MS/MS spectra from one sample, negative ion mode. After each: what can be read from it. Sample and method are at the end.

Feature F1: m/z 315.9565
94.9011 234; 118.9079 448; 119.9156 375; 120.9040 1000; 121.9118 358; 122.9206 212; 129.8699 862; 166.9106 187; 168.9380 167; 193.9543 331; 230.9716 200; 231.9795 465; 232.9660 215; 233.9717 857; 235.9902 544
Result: Likely inorganic or metal-containing ion. (p = 0.80). tR 453 s. Energy setting: 77.

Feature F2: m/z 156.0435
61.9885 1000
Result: Tentative formulas, best first: C4H11ClNO3- (score 0.33, explains 65%); C3H11NO4P- (score 0.09, explains 65%). The spectrum may be mixed. tR 463 s. Energy setting: 77.

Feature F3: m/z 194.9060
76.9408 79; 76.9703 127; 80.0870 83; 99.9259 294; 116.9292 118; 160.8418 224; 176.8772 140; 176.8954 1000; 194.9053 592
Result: Likely inorganic or metal-containing ion. (p = 0.80). tR 464 s. Energy setting: 77.

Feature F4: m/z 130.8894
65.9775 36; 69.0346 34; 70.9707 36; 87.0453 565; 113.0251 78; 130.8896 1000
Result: No annotation. The spectrum may be mixed. tR 473 s. Energy setting: 77.

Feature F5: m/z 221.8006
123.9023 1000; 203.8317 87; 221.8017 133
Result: Likely inorganic or metal-containing ion. (p = 0.80). tR 481 s. Energy setting: 77.

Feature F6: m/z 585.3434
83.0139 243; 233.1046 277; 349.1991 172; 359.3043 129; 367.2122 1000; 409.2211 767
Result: Ion formula C34H49O8-; adduct and structure open. This scan alone may not settle the call. tR 491 s. Energy setting: 77.

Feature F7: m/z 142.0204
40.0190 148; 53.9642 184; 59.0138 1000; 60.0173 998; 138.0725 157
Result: No confident match or formula. tR 499 s. Energy setting: 77.

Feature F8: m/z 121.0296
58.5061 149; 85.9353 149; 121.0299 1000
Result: Ion formula C7H5O2-; adduct and structure open. Possibly formed in the source. The spectrum may be mixed. tR 505 s. Energy setting: 77.

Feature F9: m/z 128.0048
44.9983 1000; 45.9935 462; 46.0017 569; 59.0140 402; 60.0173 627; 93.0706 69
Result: No annotation. tR 531 s. Energy setting: 77.

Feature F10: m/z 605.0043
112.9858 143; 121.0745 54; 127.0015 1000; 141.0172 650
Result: Probably not a sample metabolite as such: salt cluster ion, C14H18O14F3Na6-. (p = 0.71). tR 531 s. Energy setting: 77.

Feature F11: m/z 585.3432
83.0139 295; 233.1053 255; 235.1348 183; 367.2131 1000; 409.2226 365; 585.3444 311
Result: Likely Cc1cc(CCC(=O)OCCOCCOCCOC(=O)CCc2cc(C)c(O)c(C(C)(C)C)c2)cc(C(C)(C)C)c1O or a close isomer (C34H50O8, [M-H]-). Class: Benzene and substituted derivatives. (p = 0.86). tR 556 s. Energy setting: 77.
Peak assignments: 585.3444 = C34H49O8- precursor; 409.2226 = C22H33O7-; 367.2131 = C20H31O6-; 235.1348 = C14H19O3-; 83.0139 = C4H3O2-
Candidates for C34H50O8 [M-H]-, with the chance of each: Cc1cc(CCC(=O)OCCOCCOCCOC(=O)CCc2cc(C)c(O)c(C(C)(C)C)c2)cc(C(C)(C)C)c1O: 23%; CCCCc1cc(CCC(=O)OCCOCCOCCOC(=O)CCc2cc(C)c(O)c(CCCC)c2)cc(C)c1O: 9%; CCC(C)c1cc(CCC(=O)OCCOCCOCCOC(=O)CCc2cc(C)c(O)c(C(C)CC)c2)cc(C)c1O: 6%; not listed: 62%

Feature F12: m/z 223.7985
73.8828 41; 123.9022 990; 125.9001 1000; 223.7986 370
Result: Likely inorganic or metal-containing ion. This scan alone may not settle the call. (p = 0.78). tR 635 s. Energy setting: 77.

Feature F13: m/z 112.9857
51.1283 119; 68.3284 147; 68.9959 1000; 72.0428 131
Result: Likely Trifluoroacetic acid, O=C(O)C(F)(F)F (C2HF3O2, [M-H]-). Class: Carboxylic acids and derivatives. This scan alone may not settle the call. (p = 0.78). tR 732 s. Energy setting: 77.
Peak assignments: 68.9959 = CF3-
Candidates for C2HF3O2 [M-H]-, with the chance of each: Trifluoroacetic acid, O=C(O)C(F)(F)F: 78%; not listed: 22%

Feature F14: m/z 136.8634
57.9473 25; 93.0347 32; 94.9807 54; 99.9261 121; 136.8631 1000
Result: Likely inorganic or metal-containing ion. This scan alone may not settle the call. (p = 0.78) The spectrum may be mixed. tR 745 s. Energy setting: 77.

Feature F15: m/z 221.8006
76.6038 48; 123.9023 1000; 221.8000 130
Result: Likely inorganic or metal-containing ion. This scan alone may not settle the call. (p = 0.78). tR 768 s. Energy setting: 77.

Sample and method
Mass spectrometer: Thermo Orbitrap Exploris 240
Run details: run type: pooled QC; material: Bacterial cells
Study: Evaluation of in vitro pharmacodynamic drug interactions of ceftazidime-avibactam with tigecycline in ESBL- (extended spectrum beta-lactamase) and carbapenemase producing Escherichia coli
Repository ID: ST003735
